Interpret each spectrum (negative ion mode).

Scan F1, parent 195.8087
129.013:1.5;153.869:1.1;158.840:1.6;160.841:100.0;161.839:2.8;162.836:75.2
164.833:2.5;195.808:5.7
Reads as inorganic or metal-containing ion. Estimated probability 0.80. RT 17.0 min. CE 13.2.

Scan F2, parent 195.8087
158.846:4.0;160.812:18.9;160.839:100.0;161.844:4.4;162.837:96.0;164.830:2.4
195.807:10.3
Reads as inorganic or metal-containing ion. Estimated probability 0.80. RT 21.0 min. CE 13.2.

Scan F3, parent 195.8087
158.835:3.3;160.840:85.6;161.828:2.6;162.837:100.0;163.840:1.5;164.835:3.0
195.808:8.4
Reads as inorganic or metal-containing ion. Estimated probability 0.80. RT 19.6 min. CE 13.2.

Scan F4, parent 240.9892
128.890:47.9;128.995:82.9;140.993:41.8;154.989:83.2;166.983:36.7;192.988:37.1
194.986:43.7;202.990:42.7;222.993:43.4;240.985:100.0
Neutral losses: C3H2O3 to 154.989. No formula scored well. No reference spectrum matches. RT 16.6 min. CE 17.

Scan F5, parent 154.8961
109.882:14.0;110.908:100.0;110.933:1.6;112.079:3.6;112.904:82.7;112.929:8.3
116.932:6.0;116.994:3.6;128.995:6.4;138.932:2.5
Reads as inorganic or metal-containing ion. Estimated probability 0.80. RT 16.9 min. CE 10.

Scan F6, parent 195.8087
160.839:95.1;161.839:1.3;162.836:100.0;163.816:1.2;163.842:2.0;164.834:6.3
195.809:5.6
Reads as inorganic or metal-containing ion. Estimated probability 0.80. RT 19.1 min. CE 13.2.

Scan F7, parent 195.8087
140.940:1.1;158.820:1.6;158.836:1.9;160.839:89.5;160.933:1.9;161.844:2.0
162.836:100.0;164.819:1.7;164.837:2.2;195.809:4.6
Reads as inorganic or metal-containing ion. Estimated probability 0.80. RT 17.9 min. CE 13.2.

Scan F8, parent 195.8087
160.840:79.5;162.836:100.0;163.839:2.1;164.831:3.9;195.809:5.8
Reads as inorganic or metal-containing ion. Estimated probability 0.80. RT 17.5 min. CE 13.2.

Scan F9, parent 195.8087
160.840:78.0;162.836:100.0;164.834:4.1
Reads as inorganic or metal-containing ion. Estimated probability 0.80. RT 22.1 min. CE 13.2.

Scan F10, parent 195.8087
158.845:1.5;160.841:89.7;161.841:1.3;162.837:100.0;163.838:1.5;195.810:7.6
Reads as inorganic or metal-containing ion. Estimated probability 0.80. RT 15.9 min. CE 13.2.

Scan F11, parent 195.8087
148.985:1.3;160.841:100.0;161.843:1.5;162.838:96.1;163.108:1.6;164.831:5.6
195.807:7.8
Reads as inorganic or metal-containing ion. Estimated probability 0.80. RT 16.3 min. CE 13.2.

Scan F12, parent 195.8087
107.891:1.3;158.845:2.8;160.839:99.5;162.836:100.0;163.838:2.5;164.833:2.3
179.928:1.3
Reads as inorganic or metal-containing ion. Estimated probability 0.80. RT 22.8 min. CE 13.2.

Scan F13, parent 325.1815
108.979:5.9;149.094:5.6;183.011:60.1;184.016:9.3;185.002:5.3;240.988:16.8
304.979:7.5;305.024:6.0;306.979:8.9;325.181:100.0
Ion formula probably C18H29O3S-. Estimated probability 0.66. RT 15.9 min. CE 24.
Fragment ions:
  183.011 C8H7O3S-
  325.181 C18H29O3S- precursor
Possible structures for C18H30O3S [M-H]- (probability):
  Dodecylbenzenesulfonic acid, CCCCCCCCCCCCc1ccc(S(=O)(=O)O)cc1 (24%)
  4-dodecan-3-ylbenzenesulfonic acid, CCCCCCCCCC(CC)c1ccc(S(=O)(=O)O)cc1 (5%)
  2-dodecylbenzenesulfonic acid, CCCCCCCCCCCCc1ccccc1S(=O)(=O)O (5%)
  other (66%)

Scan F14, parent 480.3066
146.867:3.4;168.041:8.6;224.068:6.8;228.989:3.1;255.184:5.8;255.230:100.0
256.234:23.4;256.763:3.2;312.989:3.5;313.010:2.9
C23H47NO7P-; most likely C23H48NO7P as [M-H]-. No structure assigned. Likely class: Glycerophospholipids. Estimated probability 0.78. RT 16.9 min. CE 36.
Fragment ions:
  168.041 C4H11NO4P-
  224.068 C7H15NO5P-
  255.230 C16H31O2-
Possible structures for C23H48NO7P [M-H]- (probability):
  CCCCCCCCCCCCCCCC(=O)OCC(O)COP(=O)(O)OCCN(C)C (26%)
  CCCCCCCCCCCCCCCC(=O)OC(COCC)COP(=O)(O)OCCN (5%)
  other (69%)

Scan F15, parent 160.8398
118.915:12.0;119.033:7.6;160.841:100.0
Reads as inorganic or metal-containing ion. Estimated probability 0.80. RT 18.3 min. CE 10.4.

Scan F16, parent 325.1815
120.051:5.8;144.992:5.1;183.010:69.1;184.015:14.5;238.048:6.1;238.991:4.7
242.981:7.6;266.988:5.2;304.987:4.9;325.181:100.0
C18H29O3S-; most likely C18H30O3S as [M-H]-. No structure assigned. Likely class: Benzene and substituted derivatives. Estimated probability 0.85. RT 16.5 min. CE 24.
Fragment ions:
  183.010 C8H7O3S-
  325.181 C18H29O3S- precursor
Possible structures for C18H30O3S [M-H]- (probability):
  Dodecylbenzenesulfonic acid, CCCCCCCCCCCCc1ccc(S(=O)(=O)O)cc1 (24%)
  4-dodecan-3-ylbenzenesulfonic acid, CCCCCCCCCC(CC)c1ccc(S(=O)(=O)O)cc1 (8%)
  2-dodecylbenzenesulfonic acid, CCCCCCCCCCCCc1ccccc1S(=O)(=O)O (6%)
  other (62%)

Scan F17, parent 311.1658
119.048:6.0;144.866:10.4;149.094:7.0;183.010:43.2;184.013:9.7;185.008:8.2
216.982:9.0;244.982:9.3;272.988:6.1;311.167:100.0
Tentative formulas, best first: C17H27O3S- 0.14. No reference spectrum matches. RT 16.0 min. CE 22.

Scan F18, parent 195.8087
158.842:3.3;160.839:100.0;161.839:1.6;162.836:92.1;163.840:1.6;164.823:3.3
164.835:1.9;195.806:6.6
Reads as inorganic or metal-containing ion. Estimated probability 0.80. RT 18.3 min. CE 13.2.

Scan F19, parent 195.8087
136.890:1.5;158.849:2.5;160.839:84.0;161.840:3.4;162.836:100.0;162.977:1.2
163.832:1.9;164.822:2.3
Reads as inorganic or metal-containing ion. Estimated probability 0.80. RT 21.7 min. CE 13.2.

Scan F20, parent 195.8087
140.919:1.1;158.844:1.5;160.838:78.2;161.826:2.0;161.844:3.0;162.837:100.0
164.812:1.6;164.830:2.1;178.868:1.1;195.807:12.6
Reads as inorganic or metal-containing ion. Estimated probability 0.80. RT 22.5 min. CE 13.2.

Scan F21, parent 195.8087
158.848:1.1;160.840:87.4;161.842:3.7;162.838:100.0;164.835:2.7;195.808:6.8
Reads as inorganic or metal-containing ion. Estimated probability 0.80. RT 16.6 min. CE 13.2.

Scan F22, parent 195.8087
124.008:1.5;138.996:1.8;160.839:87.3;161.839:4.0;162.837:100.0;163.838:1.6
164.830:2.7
Reads as inorganic or metal-containing ion. Estimated probability 0.80. RT 20.4 min. CE 13.2.

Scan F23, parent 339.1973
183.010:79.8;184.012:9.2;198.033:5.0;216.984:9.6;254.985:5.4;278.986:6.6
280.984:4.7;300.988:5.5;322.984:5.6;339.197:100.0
C19H31O3S-; most likely C19H32O3S as [M-H]-. No structure assigned. Estimated probability 0.74. RT 16.5 min. CE 25.
Fragment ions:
  183.010 C8H7O3S-
  339.197 C19H31O3S- precursor

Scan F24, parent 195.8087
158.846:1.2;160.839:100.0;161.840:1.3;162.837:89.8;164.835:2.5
Reads as inorganic or metal-containing ion. Estimated probability 0.80. RT 20.0 min. CE 13.2.

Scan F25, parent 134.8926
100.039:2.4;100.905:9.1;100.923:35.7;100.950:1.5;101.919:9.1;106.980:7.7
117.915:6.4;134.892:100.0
Reads as inorganic or metal-containing ion. A better scan would help confirm this. Estimated probability 0.78. RT 15.9 min. CE 8.

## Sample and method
Source: Homo sapiens
Acquired on: Agilent 6550 QTOF
Preparation in this study: Chloroform-methanol (2:1) extraction split into aqueous and organic fractions, reconstituted in methanol-water with reserpine internal standard; HILIC and RPLC on Agilent 6550 Q-TOF, positive and negative ionization.
Material: follicular fluid
Method: RPLC negative mode
Sample: sample source: Follicular fluid; fertility status: Control
Study: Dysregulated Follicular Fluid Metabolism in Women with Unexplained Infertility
